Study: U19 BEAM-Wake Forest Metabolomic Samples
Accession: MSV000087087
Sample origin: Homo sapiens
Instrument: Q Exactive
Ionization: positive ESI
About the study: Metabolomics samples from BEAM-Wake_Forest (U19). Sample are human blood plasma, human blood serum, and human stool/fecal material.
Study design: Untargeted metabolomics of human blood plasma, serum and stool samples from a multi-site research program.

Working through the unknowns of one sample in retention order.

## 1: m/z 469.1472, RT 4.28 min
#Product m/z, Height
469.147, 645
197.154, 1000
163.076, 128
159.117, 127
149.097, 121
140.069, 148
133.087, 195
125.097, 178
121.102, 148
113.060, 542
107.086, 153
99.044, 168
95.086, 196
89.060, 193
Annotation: Likely formula C23H26O9 ([M+Na]+, ion C23H26NaO9+). This ion alone may not settle the call.

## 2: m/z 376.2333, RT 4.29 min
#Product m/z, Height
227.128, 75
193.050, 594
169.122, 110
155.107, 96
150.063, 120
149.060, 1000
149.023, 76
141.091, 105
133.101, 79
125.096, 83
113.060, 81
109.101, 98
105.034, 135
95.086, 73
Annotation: Tentative composition C18H34NO7+. A better scan would help confirm this.

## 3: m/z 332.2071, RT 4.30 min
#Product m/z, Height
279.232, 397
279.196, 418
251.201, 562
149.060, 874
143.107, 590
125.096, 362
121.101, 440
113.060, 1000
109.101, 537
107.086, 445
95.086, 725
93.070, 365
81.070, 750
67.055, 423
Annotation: Tentative composition C16H30NO6+. A better scan would help confirm this.

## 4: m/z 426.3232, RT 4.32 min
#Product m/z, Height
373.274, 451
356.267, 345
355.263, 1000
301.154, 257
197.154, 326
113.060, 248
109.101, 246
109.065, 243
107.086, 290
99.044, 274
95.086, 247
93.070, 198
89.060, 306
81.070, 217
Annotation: Likely formula C24H40O5 ([M+NH4]+, ion C24H44NO5+). A better scan would help confirm this.
Ranked candidates for C24H40O5 [M+NH4]+: CC(CCC(=O)O)C1CCC2C3CCC4CCC(O)C(O)(O)C4(C)C3CCC12C 0.04; CC(CCC(=O)O)C1CC(O)C2C3CCC4CC(O)CCC4(C)C3C(O)CC12C 0.03; avicholic acid, CC(CCC(=O)O)C1C(O)CC2C3C(O)CC4CC(O)CCC4(C)C3CCC21C 0.03; none of these 0.90

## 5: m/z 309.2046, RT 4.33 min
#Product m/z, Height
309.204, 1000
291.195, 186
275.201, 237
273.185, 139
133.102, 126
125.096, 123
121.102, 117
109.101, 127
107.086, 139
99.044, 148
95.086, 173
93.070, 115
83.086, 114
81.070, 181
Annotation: Precursor loses H2O to 291.195. Fragments with one fitting formula: 99.044 C5H7O2+, 95.086 C7H11+, 81.070 C6H9+.

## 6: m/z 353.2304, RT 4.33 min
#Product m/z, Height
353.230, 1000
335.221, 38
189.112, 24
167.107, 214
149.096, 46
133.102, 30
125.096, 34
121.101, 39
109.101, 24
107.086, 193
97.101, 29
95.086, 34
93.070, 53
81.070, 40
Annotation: Precursor loses H2O to 335.221. A weak lead: FA 18:1;O3, C18H34O5, [M+Na]+. A better scan would help confirm this.

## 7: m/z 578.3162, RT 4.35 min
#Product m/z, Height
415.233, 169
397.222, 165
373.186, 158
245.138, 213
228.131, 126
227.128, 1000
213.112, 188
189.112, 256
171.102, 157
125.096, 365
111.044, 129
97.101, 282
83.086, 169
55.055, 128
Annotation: Tentative composition C27H48NO12+.

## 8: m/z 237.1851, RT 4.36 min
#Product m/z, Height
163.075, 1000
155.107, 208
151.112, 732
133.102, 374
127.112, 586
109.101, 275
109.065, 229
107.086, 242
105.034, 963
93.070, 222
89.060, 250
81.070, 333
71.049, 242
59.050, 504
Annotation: Likely formula C15H24O2 ([M+H]+, ion C15H25O2+).

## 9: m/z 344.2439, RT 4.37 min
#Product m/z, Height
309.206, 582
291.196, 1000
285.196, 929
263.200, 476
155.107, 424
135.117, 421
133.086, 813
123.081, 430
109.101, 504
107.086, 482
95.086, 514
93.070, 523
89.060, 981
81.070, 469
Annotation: Precursor loses H2O + NH3 to 309.206. The ion is C18H34NO5+. A better scan would help confirm this.

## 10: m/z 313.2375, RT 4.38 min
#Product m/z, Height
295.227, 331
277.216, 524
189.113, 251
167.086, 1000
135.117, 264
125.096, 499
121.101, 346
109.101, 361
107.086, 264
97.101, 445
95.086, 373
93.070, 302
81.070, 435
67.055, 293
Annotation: Precursor loses H2O to 295.227, 2 H2O to 277.216. The ion is C18H33O4+.

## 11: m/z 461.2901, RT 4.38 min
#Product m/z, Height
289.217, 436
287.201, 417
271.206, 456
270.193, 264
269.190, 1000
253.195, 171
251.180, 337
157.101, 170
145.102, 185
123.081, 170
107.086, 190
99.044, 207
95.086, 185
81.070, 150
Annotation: Tentative composition C27H41O6+.

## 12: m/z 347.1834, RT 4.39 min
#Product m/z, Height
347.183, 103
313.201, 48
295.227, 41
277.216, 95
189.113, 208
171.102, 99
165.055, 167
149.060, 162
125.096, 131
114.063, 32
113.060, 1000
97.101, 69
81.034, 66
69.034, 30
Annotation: Tentative composition C18H28NaO5+. This ion alone may not settle the call.

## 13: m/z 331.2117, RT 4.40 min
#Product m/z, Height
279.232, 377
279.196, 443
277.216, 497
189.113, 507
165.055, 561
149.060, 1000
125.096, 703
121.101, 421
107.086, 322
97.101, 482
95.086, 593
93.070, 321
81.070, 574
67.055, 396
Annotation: Likely formula C17H30O6 ([M+H]+, ion C17H31O6+).

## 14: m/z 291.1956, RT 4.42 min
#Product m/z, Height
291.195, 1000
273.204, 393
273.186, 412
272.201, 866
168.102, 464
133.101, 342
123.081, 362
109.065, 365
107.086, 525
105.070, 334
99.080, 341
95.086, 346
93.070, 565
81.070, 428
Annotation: Precursor loses H2O to 273.186. The ion is C18H27O3+.

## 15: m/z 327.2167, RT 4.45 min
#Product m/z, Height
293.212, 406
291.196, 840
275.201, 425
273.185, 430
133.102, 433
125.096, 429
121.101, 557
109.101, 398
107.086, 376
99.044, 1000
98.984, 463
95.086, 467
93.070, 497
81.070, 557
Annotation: Precursor loses 2 H2O to 291.196, 3 H2O to 273.185. Likely formula C18H30O5 ([M+H]+, ion C18H31O5+).

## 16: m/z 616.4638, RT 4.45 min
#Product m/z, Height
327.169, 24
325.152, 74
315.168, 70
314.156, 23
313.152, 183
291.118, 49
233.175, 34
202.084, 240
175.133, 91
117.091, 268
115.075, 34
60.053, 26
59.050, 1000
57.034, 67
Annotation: [M+NH4]+ of C30H62O11; best candidate, uncertain: PPG (10), CC(O)COC(C)COC(C)COC(C)COC(C)COC(C)COC(C)COC(C)COC(C)COC(C)CO. Likely class: Organooxygen compounds.
Ranked candidates for C30H62O11 [M+NH4]+: PPG (10), CC(O)COC(C)COC(C)COC(C)COC(C)COC(C)COC(C)COC(C)COC(C)COC(C)CO 0.65; CC(O)COC(C)COC(C)COC(C)COC(C)COCC(C)OCC(C)OCC(C)OCC(C)OCC(C)O 0.09; none of these 0.26

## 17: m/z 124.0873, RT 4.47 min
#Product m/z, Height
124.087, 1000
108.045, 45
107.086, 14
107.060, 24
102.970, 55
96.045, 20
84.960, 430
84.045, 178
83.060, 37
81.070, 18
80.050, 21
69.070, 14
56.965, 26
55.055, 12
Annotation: Tentative composition C6H10N3+. This spectrum alone may not be enough to confirm it.

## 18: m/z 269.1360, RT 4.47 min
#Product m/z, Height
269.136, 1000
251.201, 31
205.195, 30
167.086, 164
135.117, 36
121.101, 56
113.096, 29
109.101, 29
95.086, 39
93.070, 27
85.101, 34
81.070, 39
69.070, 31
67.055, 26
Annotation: The ion is C12H22NaO5+. This ion alone may not settle the call.

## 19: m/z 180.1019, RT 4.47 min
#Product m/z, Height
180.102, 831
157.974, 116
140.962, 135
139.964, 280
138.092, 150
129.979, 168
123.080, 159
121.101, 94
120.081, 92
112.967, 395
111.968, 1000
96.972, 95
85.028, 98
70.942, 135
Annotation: Precursor loses C2H2O to 138.092. Tentative composition C10H14NO2+. Much of the strong signal is not assigned to this ion.

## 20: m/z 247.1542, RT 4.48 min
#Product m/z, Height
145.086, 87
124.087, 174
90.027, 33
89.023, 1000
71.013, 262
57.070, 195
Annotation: [M+H]+ of C12H22O5; best candidate, uncertain: dibutyl (s)-malate, CCCCOC(=O)CC(O)C(=O)OCCCC. Likely class: Hydroxy acids and derivatives.
Ranked candidates for C12H22O5 [M+H]+: dibutyl (s)-malate, CCCCOC(=O)CC(O)C(=O)OCCCC 0.67; none of these 0.33

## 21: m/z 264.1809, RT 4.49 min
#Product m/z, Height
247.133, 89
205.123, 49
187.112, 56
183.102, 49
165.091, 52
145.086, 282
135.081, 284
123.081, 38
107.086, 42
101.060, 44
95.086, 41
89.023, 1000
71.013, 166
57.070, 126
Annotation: [M+NH4]+ of C12H22O5; best candidate, uncertain: dibutyl (s)-malate, CCCCOC(=O)CC(O)C(=O)OCCCC.
Ranked candidates for C12H22O5 [M+NH4]+: dibutyl (s)-malate, CCCCOC(=O)CC(O)C(=O)OCCCC 0.69; none of these 0.31

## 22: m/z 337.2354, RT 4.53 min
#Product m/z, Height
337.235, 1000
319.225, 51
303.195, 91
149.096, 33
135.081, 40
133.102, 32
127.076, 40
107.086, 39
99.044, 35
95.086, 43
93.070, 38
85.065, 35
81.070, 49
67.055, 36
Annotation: Precursor loses H2O to 319.225. Likely formula C18H34O4 ([M+Na]+, ion C18H34NaO4+). This ion alone may not settle the call.

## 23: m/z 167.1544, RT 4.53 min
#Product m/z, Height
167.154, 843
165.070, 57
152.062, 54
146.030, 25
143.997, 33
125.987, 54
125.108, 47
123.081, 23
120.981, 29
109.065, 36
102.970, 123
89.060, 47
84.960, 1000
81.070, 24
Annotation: Tentative composition C10H19N2+. This spectrum alone may not be enough to confirm it.

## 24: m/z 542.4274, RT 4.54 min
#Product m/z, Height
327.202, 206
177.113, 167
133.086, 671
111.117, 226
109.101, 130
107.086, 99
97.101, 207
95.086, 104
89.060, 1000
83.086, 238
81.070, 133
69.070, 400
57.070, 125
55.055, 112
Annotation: Likely formula C27H56O9 ([M+NH4]+, ion C27H60NO9+).
Ranked candidates for C27H56O9 [M+NH4]+: CCCCCCCCCCCC(O)COCCOCCOCCOCCOCCOCCOCCO (in silico) 0.09; CCCCCCCCCCCCOCOCCOCCOCCOCCOCCOCCOCCO 0.05; none of these 0.86

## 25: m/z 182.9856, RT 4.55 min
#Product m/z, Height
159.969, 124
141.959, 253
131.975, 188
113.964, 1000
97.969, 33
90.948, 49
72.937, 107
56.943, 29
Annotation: Likely inorganic or metal-containing ion.

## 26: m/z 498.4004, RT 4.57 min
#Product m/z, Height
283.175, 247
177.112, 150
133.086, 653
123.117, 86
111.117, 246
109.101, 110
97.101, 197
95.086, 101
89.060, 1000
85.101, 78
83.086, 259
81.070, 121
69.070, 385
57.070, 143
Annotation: [M+NH4]+ of C25H52O8; a weak lead is CCCCCCCCCCCOCCOCCOCCOCCOCCOCCOCCO or something close to it.
Ranked candidates for C25H52O8 [M+NH4]+: CCCCCCCCCCCC(O)COCCOCCOCCOCCOCCOCCO (in silico) 0.10; CCCCCCCCCCCOCCOCCOCCOCCOCCOCCOCCO 0.04; none of these 0.86

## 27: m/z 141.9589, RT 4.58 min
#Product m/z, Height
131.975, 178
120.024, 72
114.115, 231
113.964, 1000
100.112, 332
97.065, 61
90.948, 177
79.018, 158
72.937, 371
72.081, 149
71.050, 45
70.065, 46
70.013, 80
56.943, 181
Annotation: Likely iron adduct ion: FeC3H4NO2+.

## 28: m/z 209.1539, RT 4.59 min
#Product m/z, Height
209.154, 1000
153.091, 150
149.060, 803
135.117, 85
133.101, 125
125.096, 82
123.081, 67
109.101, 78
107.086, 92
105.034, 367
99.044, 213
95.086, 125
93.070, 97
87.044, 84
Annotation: Precursor loses C4H8 to 153.091. Likely formula C13H20O2 ([M+H]+, ion C13H21O2+).

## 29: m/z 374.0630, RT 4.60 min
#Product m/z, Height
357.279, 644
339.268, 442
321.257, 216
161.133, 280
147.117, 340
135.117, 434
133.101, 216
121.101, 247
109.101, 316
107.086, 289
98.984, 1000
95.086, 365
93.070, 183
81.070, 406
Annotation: Fragments with one fitting formula: 135.117 C10H15+, 95.086 C7H11+, 81.070 C6H9+.
